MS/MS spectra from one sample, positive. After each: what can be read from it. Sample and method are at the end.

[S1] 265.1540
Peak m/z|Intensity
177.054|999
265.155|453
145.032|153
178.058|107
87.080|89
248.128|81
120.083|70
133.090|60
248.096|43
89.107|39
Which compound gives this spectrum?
The ion is C14H21N2O3+. A better scan would help confirm this. tR 1.9 min.

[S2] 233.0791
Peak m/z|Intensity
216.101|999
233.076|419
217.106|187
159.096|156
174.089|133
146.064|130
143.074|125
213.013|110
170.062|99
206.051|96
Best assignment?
Formula: undetermined. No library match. tR 2.7 min.

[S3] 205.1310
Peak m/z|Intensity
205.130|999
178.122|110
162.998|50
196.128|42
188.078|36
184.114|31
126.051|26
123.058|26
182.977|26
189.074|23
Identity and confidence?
Mass differences fit HCN to 178.122. Formula: undetermined. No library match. tR 3.0 min.

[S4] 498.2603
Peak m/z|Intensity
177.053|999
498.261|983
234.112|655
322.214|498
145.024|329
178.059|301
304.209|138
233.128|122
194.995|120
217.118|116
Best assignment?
The ion is C27H36N3O6+. tR 2.9 min.

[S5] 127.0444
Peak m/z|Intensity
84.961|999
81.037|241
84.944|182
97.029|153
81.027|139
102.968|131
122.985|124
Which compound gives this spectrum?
Likely inorganic or metal-containing ion. A better scan would help confirm this. tR 1.2 min.

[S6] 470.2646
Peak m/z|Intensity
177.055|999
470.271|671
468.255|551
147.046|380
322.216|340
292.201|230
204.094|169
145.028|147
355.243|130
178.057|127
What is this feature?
Formula: undetermined. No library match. tR 2.8 min.

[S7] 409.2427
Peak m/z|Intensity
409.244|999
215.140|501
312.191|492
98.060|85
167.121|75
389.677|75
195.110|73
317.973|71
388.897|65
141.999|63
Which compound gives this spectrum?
Ion formula probably C20H33N4O5+. A better scan would help confirm this. tR 1.7 min.

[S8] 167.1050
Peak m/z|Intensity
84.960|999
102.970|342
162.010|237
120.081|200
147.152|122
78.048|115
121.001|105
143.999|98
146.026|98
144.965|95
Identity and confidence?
Likely inorganic or metal-containing ion. A better scan would help confirm this. tR 2.5 min.

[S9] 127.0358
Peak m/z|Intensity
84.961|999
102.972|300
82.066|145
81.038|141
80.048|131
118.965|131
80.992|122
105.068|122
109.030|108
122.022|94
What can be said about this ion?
Likely inorganic or metal-containing ion. A better scan would help confirm this. tR 1.2 min.

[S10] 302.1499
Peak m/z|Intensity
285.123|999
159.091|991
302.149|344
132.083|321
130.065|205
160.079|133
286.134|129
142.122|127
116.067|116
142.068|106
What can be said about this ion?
The ion is C16H20N3O3+. A better scan would help confirm this. tR 2.3 min.

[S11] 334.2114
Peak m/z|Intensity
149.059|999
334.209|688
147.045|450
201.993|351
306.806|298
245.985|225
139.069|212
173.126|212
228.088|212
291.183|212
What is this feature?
Formula: undetermined. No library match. tR 2.0 min.

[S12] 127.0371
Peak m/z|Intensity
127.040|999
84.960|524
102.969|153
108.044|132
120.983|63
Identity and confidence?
Likely inorganic or metal-containing ion. tR 1.5 min.

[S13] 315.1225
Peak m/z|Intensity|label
149.060|999|C9H9O2+
150.058|129|
262.114|99|
213.177|93|
116.033|88|
276.904|88|
131.002|85|
195.054|73|
102.088|70|
140.069|67|
Identity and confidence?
Ion formula probably C18H19O5+. tR 1.4 min.
Chance of each structure for C18H18O5 [M+H]+: 0.44 Diethylene glycol dibenzoate, O=C(OCCOCCOC(=O)c1ccccc1)c1ccccc1; 0.56 none of these

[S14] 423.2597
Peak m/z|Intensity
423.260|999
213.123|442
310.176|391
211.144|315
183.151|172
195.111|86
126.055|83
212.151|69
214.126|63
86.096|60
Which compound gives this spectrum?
C21H35N4O5+; most likely C21H34N4O5 as [M+H]+. No structure assigned. tR 1.9 min.

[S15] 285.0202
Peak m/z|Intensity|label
156.012|999|C6H6NO2S+
285.023|628|C10H10ClN4O2S+ precursor
108.043|160|C4H4N4+•
92.052|147|
174.985|91|
125.094|64|
157.014|61|
177.113|60|
109.066|52|
129.127|51|
What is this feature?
[M+H]+ of C10H9ClN4O2S; best candidate, uncertain: Sulfachloropyridazine, Nc1ccc(S(=O)(=O)Nc2ccc(Cl)nn2)cc1. Likely class: Benzene and substituted derivatives. tR 2.5 min.
Chance of each structure for C10H9ClN4O2S [M+H]+: 0.56 Sulfachloropyridazine, Nc1ccc(S(=O)(=O)Nc2ccc(Cl)nn2)cc1; 0.27 Sulfaclozine, Nc1ccc(S(=O)(=O)Nc2cncc(Cl)n2)cc1; 0.17 none of these

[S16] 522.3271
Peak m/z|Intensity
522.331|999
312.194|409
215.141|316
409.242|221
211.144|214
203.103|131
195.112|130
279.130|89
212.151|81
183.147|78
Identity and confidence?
The ion is C26H44N5O6+. A better scan would help confirm this. tR 2.5 min.

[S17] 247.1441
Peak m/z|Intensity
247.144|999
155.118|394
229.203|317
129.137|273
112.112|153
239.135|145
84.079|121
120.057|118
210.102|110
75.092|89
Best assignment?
Ion formula probably C14H19N2O2+. A better scan would help confirm this. tR 2.5 min.

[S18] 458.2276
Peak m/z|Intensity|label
136.077|999|C8H10NO+
277.156|868|C15H21N2O3+
295.168|346|C18H21N3O+•
249.161|250|C14H21N2O2+
86.098|187|
119.047|162|C6H5N3+•
278.153|145|C16H22O4+•
137.078|128|
265.150|122|
337.101|114|
What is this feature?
Ion formula probably C24H32N3O6+. tR 2.8 min.
Chance of each structure for C24H31N3O6 [M+H]+: 0.20 Tyr-Ile-Tyr, CCC(C)C(NC(=O)C(N)Cc1ccc(O)cc1)C(=O)NC(Cc1ccc(O)cc1)C(=O)O; 0.12 Tyr-Leu-Tyr, CC(C)CC(NC(=O)C(N)Cc1ccc(O)cc1)C(=O)NC(Cc1ccc(O)cc1)C(=O)O; 0.06 Tyr-Tyr-Leu, CC(C)CC(NC(=O)C(Cc1ccc(O)cc1)NC(=O)C(N)Cc1ccc(O)cc1)C(=O)O; 0.06 Leu-Tyr-Tyr, CC(C)CC(N)C(=O)NC(Cc1ccc(O)cc1)C(=O)NC(Cc1ccc(O)cc1)C(=O)O; 0.56 none of these

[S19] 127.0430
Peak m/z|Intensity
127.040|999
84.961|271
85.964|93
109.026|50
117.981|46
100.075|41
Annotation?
Likely inorganic or metal-containing ion. A better scan would help confirm this. tR 1.5 min.

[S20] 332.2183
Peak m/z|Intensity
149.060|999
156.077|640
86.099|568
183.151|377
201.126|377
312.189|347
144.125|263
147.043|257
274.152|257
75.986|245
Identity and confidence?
Ion formula probably C15H30N3O5+. tR 2.1 min.

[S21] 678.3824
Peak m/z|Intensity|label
678.386|999|C32H52N7O9+ precursor
314.171|633|
217.118|283|
315.170|213|
267.150|105|C17H19N2O+
365.230|105|
337.221|98|C12H29N6O5+
462.281|98|
266.155|91|C18H20NO+
393.147|91|
Which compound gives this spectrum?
C32H52N7O9+; most likely C32H51N7O9 as [M+H]+. No structure assigned. Likely class: Polypeptides. A better scan would help confirm this. tR 2.2 min.
Chance of each structure for C32H51N7O9 [M+H]+: 0.16 CC(N)C(=O)N1CCCC1C(=O)N1CCCC1C(=O)NC(C(=O)N1CCCC1C(=O)N1CCCC1C(=O)NC(C(=O)O)C(C)O)C(C)C (in silico); 0.84 none of these

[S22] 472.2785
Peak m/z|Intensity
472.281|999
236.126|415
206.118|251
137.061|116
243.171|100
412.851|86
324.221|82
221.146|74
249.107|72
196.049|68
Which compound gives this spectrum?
Ion formula probably C26H38N3O5+. A better scan would help confirm this. tR 2.7 min.

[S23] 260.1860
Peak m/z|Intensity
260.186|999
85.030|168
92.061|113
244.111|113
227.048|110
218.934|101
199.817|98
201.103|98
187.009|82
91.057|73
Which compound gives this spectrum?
The ion is C13H26NO4+. A better scan would help confirm this. tR 2.7 min.

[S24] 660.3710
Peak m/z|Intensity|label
660.373|999|C32H50N7O8+ precursor
448.258|416|C22H34N5O5+
213.123|291|C8H15N5O2+•
155.077|260|
127.085|200|
506.288|135|C26H40N3O7+
204.085|122|
252.127|122|C16H16N2O+•
294.181|114|
385.086|112|
Which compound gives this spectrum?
C32H50N7O8+; most likely C32H49N7O8 as [M+H]+. No structure assigned. Likely class: Polypeptides. A better scan would help confirm this. tR 2.2 min.
Chance of each structure for C32H49N7O8 [M+H]+: 0.12 CC(C)C(NC(=O)C1CCCN1C(=O)C1CCCN1C(=O)C1CCCN1C(=O)CN)C(=O)N1CCCC1C(=O)N1CCCC1C(=O)O (in silico); 0.88 none of these

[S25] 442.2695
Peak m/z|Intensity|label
442.270|999|C25H36N3O4+ precursor
206.117|318|C12H16NO2+
294.222|54|C21H28N+
277.194|47|
207.121|47|
205.133|42|
276.206|39|
223.145|33|C12H19N2O2+
425.246|32|C25H33N2O4+
220.129|27|C8H18N3O4+
What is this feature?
C25H36N3O4+; most likely C25H35N3O4 as [M+H]+. No structure assigned. Likely class: Phenols. tR 2.6 min.
Chance of each structure for C25H35N3O4 [M+H]+: 0.11 NCCCCN(CCCNC(=O)CCc1ccc(O)cc1)C(=O)CCc1ccc(O)cc1 (in silico); 0.05 O=C(CCc1ccc(O)cc1)NCCCCNCCCNC(=O)CCc1ccc(O)cc1 (in silico); 0.84 none of these

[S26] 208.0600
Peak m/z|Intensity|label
162.055|999|C9H8NO2+
190.052|200|
208.058|140|
163.059|101|
144.047|71|
136.077|58|
134.054|38|
162.017|37|
119.052|36|
176.983|32|
Annotation?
The ion is C10H10NO4+. A better scan would help confirm this. tR 1.6 min.

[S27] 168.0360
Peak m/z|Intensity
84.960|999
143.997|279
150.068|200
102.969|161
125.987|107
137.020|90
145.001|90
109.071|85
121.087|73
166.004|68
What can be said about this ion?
Likely inorganic or metal-containing ion. tR 1.4 min.

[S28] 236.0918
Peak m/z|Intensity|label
162.055|999|C9H8NO2+
236.092|344|C12H14NO4+ precursor
190.051|309|C10H8NO3+
163.060|124|
234.115|46|
207.059|38|
191.015|37|
148.042|35|
198.031|34|
203.129|32|
What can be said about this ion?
C12H14NO4+; most likely C12H13NO4 as [M+H]+. No structure assigned. A better scan would help confirm this. tR 2.9 min.

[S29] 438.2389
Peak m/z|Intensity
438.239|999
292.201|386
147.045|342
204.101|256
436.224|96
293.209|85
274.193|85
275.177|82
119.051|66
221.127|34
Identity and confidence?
The ion is C25H32N3O4+. A better scan would help confirm this. tR 2.9 min.

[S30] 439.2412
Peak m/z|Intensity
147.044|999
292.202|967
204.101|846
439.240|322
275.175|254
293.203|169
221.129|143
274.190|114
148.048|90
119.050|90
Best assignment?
Ion formula probably C25H32N3O4+. What was isolated is the M+1 isotope of that ion. tR 2.7 min.

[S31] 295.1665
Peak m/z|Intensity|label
136.076|999|C8H10NO+
295.163|272|
137.074|132|
240.061|94|
273.081|92|
226.899|71|
109.101|65|C8H13+
110.984|56|
119.046|54|C3H7N2O3+
155.116|54|
Annotation?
C15H23N2O4+; most likely C15H22N2O4 as [M+H]+. No structure assigned. Likely class: Carboxylic acids and derivatives. A better scan would help confirm this. tR 1.9 min.
Chance of each structure for C15H22N2O4 [M+H]+: 0.18 H-Tyr-Leu-OH, CC(C)CC(NC(=O)C(N)Cc1ccc(O)cc1)C(=O)O; 0.06 H-Tyr-Ile-OH, CCC(C)C(NC(=O)C(N)Cc1ccc(O)cc1)C(=O)O; 0.06 CCCCC(NC(=O)C(N)Cc1ccc(O)cc1)C(=O)O; 0.70 none of these

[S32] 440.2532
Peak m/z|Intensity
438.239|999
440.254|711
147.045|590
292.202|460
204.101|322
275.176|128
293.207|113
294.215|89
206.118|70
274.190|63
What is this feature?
C25H34N3O4+; most likely C25H33N3O4 as [M+H]+. No structure assigned. tR 2.8 min.

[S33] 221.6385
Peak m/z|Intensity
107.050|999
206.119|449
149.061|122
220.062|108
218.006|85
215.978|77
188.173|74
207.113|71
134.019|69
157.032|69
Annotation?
Formula: undetermined. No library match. tR 2.6 min.

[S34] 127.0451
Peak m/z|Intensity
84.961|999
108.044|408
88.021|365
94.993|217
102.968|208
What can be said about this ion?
Likely inorganic or metal-containing ion. A better scan would help confirm this. tR 1.7 min.

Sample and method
Source: Homo sapiens
Instrument: impact
Study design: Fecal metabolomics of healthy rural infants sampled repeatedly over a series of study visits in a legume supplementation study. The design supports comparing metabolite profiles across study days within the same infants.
Material: feces
Extract: ethanol-water (9:1)
Clinical group: healthy
Method: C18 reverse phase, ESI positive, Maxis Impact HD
Time: day 6
Title: Malawi Legume Study
Repository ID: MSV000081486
